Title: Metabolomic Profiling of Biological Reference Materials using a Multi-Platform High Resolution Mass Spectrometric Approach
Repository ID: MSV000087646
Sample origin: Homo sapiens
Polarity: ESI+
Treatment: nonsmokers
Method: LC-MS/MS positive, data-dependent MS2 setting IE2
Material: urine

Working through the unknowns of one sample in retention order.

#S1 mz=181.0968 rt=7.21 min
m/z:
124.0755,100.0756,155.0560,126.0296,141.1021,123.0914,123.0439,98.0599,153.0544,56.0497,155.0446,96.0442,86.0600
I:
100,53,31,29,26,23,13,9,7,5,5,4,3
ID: Tentative composition C9H13N2O2+.

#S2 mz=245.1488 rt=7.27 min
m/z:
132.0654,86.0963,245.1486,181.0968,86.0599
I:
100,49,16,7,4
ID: Main product ions: 181.0968 C9H13N2O2+, 132.0654 C5H10NO3+, 86.0963 C5H12N+. Likely CC(C)CC(N)C(=O)N1CC(O)CC1C(=O)O or a close isomer (C11H20N2O4, [M+H]+). Likely class: Carboxylic acids and derivatives.
Possible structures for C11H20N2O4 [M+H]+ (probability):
  CC(C)CC(N)C(=O)N1CC(O)CC1C(=O)O (0.70)
  isoleucyl-hydroxyproline, CCC(C)C(N)C(=O)N1CC(O)CC1C(=O)O (0.13)
  not listed (0.17)

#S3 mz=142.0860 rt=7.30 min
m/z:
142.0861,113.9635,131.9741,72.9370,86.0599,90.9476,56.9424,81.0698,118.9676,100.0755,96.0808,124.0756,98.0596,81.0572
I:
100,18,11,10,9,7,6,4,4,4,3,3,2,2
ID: Losses from the precursor: H2O to 124.0756, C2H2O to 100.0755, CH2O2 to 96.0808. Fragments: 100.0755 C5H10NO+, 86.0599 C4H8NO+, 81.0698 C6H9+. Tentative composition C7H12NO2+.

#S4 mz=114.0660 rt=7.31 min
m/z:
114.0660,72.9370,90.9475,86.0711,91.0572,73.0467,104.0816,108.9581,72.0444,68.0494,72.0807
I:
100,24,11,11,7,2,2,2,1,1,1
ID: Losses from the precursor: CO to 86.0711. Tentative composition C4H8N3O+. Possibly formed in the source.

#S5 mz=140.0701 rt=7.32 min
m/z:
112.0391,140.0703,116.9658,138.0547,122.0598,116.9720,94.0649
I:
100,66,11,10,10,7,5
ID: Losses from the precursor: C2H4 to 112.0391. Composition C7H10NO2+; not identified further. A better scan would help confirm this.

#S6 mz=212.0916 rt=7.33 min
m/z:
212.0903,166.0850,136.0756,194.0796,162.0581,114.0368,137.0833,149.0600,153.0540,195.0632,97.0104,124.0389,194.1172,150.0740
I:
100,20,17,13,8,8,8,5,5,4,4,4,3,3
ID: C10H14NO4+; most likely C10H13NO4 as [M+H]+. No structure assigned.

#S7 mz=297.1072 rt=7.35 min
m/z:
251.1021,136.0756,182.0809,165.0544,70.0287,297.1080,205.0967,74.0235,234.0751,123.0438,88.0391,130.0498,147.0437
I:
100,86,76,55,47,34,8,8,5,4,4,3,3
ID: Losses from the precursor: CH2O2 to 251.1021. Assigned ions: 251.1021 C12H15N2O4+, 182.0809 C9H12NO3+, 165.0544 C9H9O3+, 136.0756 C8H10NO+. [M+H]+ of C13H16N2O6; best candidate, uncertain: NC(CC(=O)NC(Cc1ccc(O)cc1)C(=O)O)C(=O)O.
Possible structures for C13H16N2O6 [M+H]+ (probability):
  NC(CC(=O)NC(Cc1ccc(O)cc1)C(=O)O)C(=O)O (0.61)
  Aspartyltyrosine, NC(CC(=O)O)C(=O)NC(Cc1ccc(O)cc1)C(=O)O (0.09)
  not listed (0.30)

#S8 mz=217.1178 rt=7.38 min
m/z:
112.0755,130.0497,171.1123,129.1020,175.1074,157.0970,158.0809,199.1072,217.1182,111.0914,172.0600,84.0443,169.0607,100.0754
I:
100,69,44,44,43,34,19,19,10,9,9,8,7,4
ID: Losses from the precursor: H2O to 199.1072, C2H2O to 175.1074, CH2O2 to 171.1123, C2H4O2 to 157.0970. Assigned ions: 175.1074 C7H15N2O3+, 171.1123 C8H15N2O2+, 157.0970 C7H13N2O2+, 130.0497 C5H8NO3+, 129.1020 C6H13N2O+, 112.0755 C6H10NO+. [M+H]+ of C9H16N2O4; best candidate, uncertain: N-acetyltheanine, CCNC(=O)CCC(NC(C)=O)C(=O)O. Likely class: Carboxylic acids and derivatives.
Possible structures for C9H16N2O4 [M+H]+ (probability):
  N-acetyltheanine, CCNC(=O)CCC(NC(C)=O)C(=O)O (0.52)
  not listed (0.48)

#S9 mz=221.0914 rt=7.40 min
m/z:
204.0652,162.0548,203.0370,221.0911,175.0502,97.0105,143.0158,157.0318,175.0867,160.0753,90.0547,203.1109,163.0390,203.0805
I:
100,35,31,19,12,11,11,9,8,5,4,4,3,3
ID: Losses from the precursor: NH3 to 204.0652, C2H6O to 175.0502. Assigned ions: 204.0652 C11H10NO3+, 162.0548 C9H8NO2+. [M+H]+ of C11H12N2O3; a weak lead is 5-hydroxy-l-tryptophan, NC(Cc1c[nH]c2ccc(O)cc12)C(=O)O or something close to it.
Possible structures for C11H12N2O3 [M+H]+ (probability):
  5-hydroxy-l-tryptophan, NC(Cc1c[nH]c2ccc(O)cc12)C(=O)O (0.33)
  NC(Cc1c[nH]c2cc(O)ccc12)C(=O)O (0.04)
  3-(2-amino-5-hydroxy-1H-indol-3-yl)propanoic acid, Nc1[nH]c2ccc(O)cc2c1CCC(=O)O (0.03)
  not listed (0.60)

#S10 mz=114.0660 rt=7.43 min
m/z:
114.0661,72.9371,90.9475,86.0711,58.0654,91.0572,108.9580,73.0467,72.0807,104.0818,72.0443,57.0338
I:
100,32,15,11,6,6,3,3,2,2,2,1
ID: Losses from the precursor: CO to 86.0711. Tentative composition C4H8N3O+. This spectrum alone may not be enough to confirm it.

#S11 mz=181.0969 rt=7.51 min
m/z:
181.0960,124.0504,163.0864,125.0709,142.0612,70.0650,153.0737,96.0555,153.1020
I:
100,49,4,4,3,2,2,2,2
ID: Composition C9H13N2O2+; not identified further. A better scan would help confirm this.

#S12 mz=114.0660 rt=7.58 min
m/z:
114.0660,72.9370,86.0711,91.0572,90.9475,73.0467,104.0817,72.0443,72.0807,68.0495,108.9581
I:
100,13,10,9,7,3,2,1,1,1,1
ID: Losses from the precursor: CO to 86.0711. Tentative composition C4H8N3O+. This spectrum alone may not be enough to confirm it.

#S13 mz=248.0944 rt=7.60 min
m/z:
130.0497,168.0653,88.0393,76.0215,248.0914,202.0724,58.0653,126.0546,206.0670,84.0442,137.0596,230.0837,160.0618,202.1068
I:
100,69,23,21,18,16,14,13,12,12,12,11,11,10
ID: Losses from the precursor: H2O to 230.0837. Fragments: 168.0653 C8H10NO3+, 130.0497 C5H8NO3+. C10H18NO4S+; most likely C10H17NO4S as [M+H]+. No structure assigned.

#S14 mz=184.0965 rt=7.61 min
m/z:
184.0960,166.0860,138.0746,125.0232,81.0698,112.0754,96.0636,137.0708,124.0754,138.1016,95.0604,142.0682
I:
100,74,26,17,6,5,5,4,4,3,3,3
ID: Losses from the precursor: H2O to 166.0860, C3H9N to 125.0232. Fragment formulas: 166.0860 C9H12NO2+, 125.0232 C6H5O3+, 112.0754 C6H10NO+, 81.0698 C6H9+. C9H14NO3+; most likely C9H13NO3 as [M+H]+. No structure assigned.
Possible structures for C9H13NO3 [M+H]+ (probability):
  Epinephrine, CNCC(O)c1ccc(O)c(O)c1 (0.12)
  not listed (0.88)

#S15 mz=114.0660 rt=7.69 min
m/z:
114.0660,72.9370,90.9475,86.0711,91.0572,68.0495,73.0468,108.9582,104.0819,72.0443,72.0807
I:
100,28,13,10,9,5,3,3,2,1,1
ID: Losses from the precursor: CO to 86.0711. Tentative composition C4H8N3O+. This spectrum alone may not be enough to confirm it.

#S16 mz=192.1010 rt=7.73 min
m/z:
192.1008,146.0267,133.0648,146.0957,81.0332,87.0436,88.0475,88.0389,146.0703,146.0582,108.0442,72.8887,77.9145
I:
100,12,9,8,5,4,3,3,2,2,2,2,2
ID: Losses from the precursor: CH2O2 to 146.0957, C2H6O to 146.0582. Tentative composition C11H14NO2+. A better scan would help confirm this.

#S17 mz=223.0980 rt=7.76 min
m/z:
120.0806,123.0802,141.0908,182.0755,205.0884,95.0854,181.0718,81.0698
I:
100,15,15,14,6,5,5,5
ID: Small ions: 141.0908 C8H13O2+, 123.0802 C8H11O+, 120.0806 C8H10N+, 95.0854 C7H11+. Possible markers: 120.0806 (phenylalanine immonium).

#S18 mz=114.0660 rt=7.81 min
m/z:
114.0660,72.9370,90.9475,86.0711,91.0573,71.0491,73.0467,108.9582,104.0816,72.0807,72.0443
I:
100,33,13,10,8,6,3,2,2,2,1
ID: Losses from the precursor: CO to 86.0711. Tentative composition C4H8N3O+. This spectrum alone may not be enough to confirm it.

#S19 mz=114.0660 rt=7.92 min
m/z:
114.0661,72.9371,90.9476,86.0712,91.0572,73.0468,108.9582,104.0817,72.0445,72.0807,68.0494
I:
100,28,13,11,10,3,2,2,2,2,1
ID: Losses from the precursor: CO to 86.0712. Tentative composition C4H8N3O+. This spectrum alone may not be enough to confirm it.

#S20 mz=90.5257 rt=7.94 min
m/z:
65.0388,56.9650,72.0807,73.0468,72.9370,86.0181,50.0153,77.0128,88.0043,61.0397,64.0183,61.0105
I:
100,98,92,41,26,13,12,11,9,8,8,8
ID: Unknown.

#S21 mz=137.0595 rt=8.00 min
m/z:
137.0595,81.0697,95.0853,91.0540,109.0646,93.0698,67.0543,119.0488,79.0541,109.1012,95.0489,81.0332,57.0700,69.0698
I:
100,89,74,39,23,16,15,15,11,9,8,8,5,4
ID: Losses from the precursor: H2O to 119.0488, CO to 109.0646, CO2 to 93.0698, CH2O2 to 91.0540. Peaks explained: 109.0646 C7H9O+, 91.0540 C7H7+, 81.0697 C6H9+. C8H9O2+; most likely C8H8O2 as [M+H]+. No structure assigned.

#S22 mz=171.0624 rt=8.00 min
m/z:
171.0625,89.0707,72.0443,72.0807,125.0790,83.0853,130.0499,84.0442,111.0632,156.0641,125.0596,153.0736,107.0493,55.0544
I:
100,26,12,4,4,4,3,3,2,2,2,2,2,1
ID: Tentative composition C6H12NaO4+.

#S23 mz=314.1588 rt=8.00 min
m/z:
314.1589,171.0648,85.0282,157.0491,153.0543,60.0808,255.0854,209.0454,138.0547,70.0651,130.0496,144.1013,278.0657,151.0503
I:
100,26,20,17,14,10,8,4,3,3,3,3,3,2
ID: Losses from the precursor: C3H9N to 255.0854. Main product ions: 255.0854 C12H15O6+, 171.0648 C8H11O4+, 157.0491 C7H9O4+, 153.0543 C8H9O3+, 85.0282 C4H5O2+, 60.0808 C3H10N+. A weak lead: CAR 8:3;O2, C15H23NO6, [M+H]+.

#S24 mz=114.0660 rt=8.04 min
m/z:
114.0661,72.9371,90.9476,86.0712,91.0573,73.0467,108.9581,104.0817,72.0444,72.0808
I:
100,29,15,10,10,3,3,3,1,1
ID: Losses from the precursor: CO to 86.0712. Tentative composition C4H8N3O+. This spectrum alone may not be enough to confirm it.

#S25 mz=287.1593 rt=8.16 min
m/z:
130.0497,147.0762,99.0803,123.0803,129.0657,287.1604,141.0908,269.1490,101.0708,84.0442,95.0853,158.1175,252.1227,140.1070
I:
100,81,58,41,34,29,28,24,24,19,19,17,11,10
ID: Losses from the precursor: H2O to 269.1490, H2O + NH3 to 252.1227, C5H7NO3 to 158.1175. Fragment formulas: 147.0762 C5H11N2O3+, 130.0497 C5H8NO3+, 123.0803 C8H11O+, 99.0803 C6H11O+. C13H23N2O5+; most likely C13H22N2O5 as [M+H]+. No structure assigned. Likely class: Carboxylic acids and derivatives.

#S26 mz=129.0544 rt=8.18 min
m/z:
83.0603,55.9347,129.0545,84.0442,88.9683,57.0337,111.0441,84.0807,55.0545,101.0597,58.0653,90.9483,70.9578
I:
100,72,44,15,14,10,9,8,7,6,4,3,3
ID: Tentative composition C6H9O3+. A better scan would help confirm this. Much of the strong signal is not assigned to this ion.

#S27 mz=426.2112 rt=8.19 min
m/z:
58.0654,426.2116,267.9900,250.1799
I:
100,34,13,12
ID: Losses from the precursor: C6H8O6 to 250.1799. Assigned ions: 250.1799 C15H24NO2+, 58.0654 C3H8N+. [M+H]+ of C21H31NO8; a weak lead is O-Desmethyltramadol glucuronide, CN(C)CC1CCCCC1(O)c1cccc(OC2OC(C(=O)O)C(O)C(O)C2O)c1 or something close to it. Likely class: Organooxygen compounds.
Possible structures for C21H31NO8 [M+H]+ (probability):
  O-Desmethyltramadol glucuronide, CN(C)CC1CCCCC1(O)c1cccc(OC2OC(C(=O)O)C(O)C(O)C2O)c1 (0.50)
  CN(C)CC1CCCCC1(OC1OC(C(=O)O)C(O)C(O)C1O)c1cccc(O)c1 (0.11)
  not listed (0.39)

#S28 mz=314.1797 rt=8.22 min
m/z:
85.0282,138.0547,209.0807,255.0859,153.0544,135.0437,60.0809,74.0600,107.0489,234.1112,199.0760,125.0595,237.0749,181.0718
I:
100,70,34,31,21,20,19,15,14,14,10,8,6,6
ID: Small ions: 153.0544 C8H9O3+, 138.0547 C7H8NO2+, 125.0595 C7H9O2+, 107.0489 C7H7O+, 85.0282 C4H5O2+, 74.0600 C3H8NO+, 60.0809 C3H10N+. Possible markers: 85.0282 (the acylcarnitine marker).

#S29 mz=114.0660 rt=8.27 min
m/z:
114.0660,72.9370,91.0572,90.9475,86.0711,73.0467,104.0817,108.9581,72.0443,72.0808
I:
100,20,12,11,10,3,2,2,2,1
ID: Losses from the precursor: CO to 86.0711. Tentative composition C4H8N3O+. This spectrum alone may not be enough to confirm it.
